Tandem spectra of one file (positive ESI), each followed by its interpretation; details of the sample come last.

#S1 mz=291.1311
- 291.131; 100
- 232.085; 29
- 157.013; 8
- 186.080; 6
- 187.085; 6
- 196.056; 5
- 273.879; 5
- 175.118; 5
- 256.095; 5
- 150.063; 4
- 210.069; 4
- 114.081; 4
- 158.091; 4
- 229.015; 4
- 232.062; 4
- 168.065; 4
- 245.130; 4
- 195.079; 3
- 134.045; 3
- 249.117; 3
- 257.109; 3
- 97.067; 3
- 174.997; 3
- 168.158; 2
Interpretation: Best ion formula, uncertain: C10H19N4O6+. This scan alone may not settle the call. tR 0.3 min.

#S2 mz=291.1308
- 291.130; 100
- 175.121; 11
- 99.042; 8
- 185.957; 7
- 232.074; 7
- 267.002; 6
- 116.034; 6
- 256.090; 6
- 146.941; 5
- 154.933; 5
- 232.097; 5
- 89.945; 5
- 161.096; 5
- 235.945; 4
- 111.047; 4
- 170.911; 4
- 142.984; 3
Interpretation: Best ion formula, uncertain: C10H19N4O6+. This scan alone may not settle the call. tR 0.4 min.

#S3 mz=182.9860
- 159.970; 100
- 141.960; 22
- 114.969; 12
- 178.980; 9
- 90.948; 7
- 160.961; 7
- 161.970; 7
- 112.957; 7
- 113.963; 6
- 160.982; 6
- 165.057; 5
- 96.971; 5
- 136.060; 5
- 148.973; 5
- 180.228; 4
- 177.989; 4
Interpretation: Likely inorganic or metal-containing ion. (p = 0.80). tR 0.4 min.

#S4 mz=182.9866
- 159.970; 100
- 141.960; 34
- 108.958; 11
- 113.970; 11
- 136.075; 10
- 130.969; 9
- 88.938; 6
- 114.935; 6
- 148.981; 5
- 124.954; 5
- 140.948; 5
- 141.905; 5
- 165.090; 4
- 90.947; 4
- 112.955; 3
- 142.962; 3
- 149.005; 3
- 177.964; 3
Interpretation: Best ion formula, uncertain: C9H4NaOS+. Some main peaks are unassigned, so the spectrum may be mixed. tR 0.4 min.

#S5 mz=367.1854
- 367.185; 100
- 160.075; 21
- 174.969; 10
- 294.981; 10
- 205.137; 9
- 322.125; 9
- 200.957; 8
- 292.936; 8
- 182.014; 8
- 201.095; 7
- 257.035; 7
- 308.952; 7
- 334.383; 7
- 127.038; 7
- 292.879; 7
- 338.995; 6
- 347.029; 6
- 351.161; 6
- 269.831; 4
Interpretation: Composition C18H27N2O6+; not identified further. This scan alone may not settle the call. tR 0.7 min.

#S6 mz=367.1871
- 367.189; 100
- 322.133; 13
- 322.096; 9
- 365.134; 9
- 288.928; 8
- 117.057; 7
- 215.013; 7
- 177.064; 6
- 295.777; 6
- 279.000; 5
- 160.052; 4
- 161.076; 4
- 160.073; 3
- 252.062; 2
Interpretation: Composition C18H27N2O6+; not identified further. This scan alone may not settle the call. tR 0.7 min.

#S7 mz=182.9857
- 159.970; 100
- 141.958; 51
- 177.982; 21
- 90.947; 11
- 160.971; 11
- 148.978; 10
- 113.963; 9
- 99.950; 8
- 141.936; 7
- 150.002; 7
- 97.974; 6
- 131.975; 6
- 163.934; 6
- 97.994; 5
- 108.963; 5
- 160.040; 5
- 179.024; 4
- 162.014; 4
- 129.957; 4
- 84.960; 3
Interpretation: Likely inorganic or metal-containing ion. (p = 0.80). tR 0.9 min.

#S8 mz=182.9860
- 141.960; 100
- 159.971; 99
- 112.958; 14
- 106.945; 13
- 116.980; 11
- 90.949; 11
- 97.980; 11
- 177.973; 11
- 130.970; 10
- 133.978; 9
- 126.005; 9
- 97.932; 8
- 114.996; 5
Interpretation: Likely inorganic or metal-containing ion. (p = 0.80). tR 0.9 min.

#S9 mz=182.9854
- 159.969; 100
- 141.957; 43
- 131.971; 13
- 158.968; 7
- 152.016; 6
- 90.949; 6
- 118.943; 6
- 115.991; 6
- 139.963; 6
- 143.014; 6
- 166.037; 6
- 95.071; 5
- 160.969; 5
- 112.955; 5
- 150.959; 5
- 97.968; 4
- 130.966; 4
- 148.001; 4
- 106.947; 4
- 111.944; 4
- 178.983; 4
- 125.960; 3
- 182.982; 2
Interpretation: Likely inorganic or metal-containing ion. (p = 0.80). tR 0.9 min.

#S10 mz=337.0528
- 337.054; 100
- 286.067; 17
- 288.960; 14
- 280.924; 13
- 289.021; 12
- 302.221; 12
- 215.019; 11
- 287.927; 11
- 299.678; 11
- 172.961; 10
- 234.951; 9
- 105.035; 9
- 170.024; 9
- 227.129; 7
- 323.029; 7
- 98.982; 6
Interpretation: Composition C13H14NaO9+; not identified further. This ion alone may not settle the call. tR 1.2 min.

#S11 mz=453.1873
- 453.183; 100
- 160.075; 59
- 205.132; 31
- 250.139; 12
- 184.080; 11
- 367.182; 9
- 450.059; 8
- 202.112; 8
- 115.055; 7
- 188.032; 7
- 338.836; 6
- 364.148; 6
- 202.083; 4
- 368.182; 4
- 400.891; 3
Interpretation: C21H29N2O9+; most likely C21H28N2O9 as [M+H]+. No structure assigned. This scan alone may not settle the call. (p = 0.90). tR 1.3 min.
Assigned peaks: m/z 115.055 C9H7+; m/z 160.075 C10H10NO+; m/z 184.080 C5H14NO6+; m/z 188.032 C10H6NO3+; m/z 205.132 C12H17N2O+; m/z 453.183 precursor
Chance of each structure for C21H28N2O9 [M+H]+: 0.10 CN(C)CCc1c[nH]c2ccc(OC3OC(COC(=O)CC(=O)O)C(O)C(O)C3O)cc12 (in silico); 0.05 CN(C)CCc1c[nH]c2cccc(OC3OC(COC(=O)CC(=O)O)C(O)C(O)C3O)c12 (in silico); 0.85 other

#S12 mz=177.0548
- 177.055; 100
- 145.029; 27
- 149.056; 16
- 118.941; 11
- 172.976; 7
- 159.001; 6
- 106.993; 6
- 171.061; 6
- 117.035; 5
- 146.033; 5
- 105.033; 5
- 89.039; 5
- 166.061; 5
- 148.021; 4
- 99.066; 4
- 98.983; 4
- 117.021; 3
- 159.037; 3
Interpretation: Composition C10H9O3+; not identified further. Possibly formed in the source. tR 1.3 min.

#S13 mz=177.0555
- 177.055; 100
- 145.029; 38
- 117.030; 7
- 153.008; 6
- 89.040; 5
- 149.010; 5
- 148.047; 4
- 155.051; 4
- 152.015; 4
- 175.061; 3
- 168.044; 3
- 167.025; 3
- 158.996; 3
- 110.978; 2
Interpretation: Best ion formula, uncertain: C10H9O3+. Possibly formed in the source. (p = 0.81). tR 1.3 min.
Assigned peaks: m/z 89.040 C7H5+; m/z 145.029 C9H5O2+; m/z 177.055 precursor

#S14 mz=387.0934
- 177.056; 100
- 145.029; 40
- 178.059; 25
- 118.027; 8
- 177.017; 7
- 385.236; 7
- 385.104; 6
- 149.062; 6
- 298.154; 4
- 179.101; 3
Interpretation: Composition C16H19O11+; not identified further. This scan alone may not settle the call. tR 1.3 min.

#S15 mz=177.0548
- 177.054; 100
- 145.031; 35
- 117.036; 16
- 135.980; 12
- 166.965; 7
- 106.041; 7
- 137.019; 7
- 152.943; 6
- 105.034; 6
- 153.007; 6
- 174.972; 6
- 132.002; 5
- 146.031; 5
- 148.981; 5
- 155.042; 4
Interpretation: Best ion formula, uncertain: C10H9O3+. Possibly formed in the source. tR 1.3 min.

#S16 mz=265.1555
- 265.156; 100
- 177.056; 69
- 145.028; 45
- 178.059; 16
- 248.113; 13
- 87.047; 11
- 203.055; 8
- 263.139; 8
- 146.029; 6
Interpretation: Composition C14H21N2O3+; not identified further. This scan alone may not settle the call. tR 1.3 min.

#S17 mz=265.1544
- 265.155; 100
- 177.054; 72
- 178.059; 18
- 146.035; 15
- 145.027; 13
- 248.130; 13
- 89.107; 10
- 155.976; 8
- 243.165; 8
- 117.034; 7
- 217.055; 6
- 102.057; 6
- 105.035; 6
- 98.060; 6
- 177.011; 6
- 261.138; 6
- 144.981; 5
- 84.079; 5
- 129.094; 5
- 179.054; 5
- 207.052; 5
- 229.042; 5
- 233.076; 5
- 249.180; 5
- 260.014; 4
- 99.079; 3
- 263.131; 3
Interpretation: Likely Feruloylputrescine, COc1cc(C=CC(=O)NCCCCN)ccc1O or a close isomer (C14H20N2O3, [M+H]+). (p = 0.75). tR 1.4 min.
Assigned peaks: m/z 84.079 C5H10N+; m/z 89.107 C4H13N2+; m/z 98.060 C5H8NO+; m/z 99.079 C6H11O+; m/z 117.034 C8H5O+; m/z 145.027 C9H5O2+; m/z 177.054 C10H9O3+; m/z 265.155 precursor
Chance of each structure for C14H20N2O3 [M+H]+: 0.43 Feruloylputrescine, COc1cc(C=CC(=O)NCCCCN)ccc1O; 0.19 COc1ccc(C=CC(=O)NCCCCN)cc1O; 0.38 other

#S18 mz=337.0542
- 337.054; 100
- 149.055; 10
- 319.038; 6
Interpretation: Composition C13H14NaO9+; not identified further. This ion alone may not settle the call. tR 1.4 min.

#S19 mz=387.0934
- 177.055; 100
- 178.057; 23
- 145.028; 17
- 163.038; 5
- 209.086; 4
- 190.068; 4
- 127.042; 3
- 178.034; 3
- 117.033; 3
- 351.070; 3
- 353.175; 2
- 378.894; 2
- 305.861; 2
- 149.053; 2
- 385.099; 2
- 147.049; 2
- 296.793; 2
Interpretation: C16H19O11+; most likely C16H18O11 as [M+H]+. No structure assigned. This scan alone may not settle the call. (p = 0.92). tR 1.5 min.
Assigned peaks: m/z 145.028 C9H5O2+; m/z 163.038 C9H7O3+; m/z 177.055 C10H9O3+
Chance of each structure for C16H18O11 [M+H]+: 0.26 O-Feruloylgalactaric acid, COc1cc(C=CC(=O)OC(C(=O)O)C(O)C(O)C(O)C(=O)O)ccc1O; 0.74 other

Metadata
Sample origin: Citrus sinensis
MS platform: maXis 4G
Extract: ethanol (100%)
Material: leaf
Title: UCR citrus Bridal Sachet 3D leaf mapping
Keywords: citrus, orange, HLB, greening, leaf
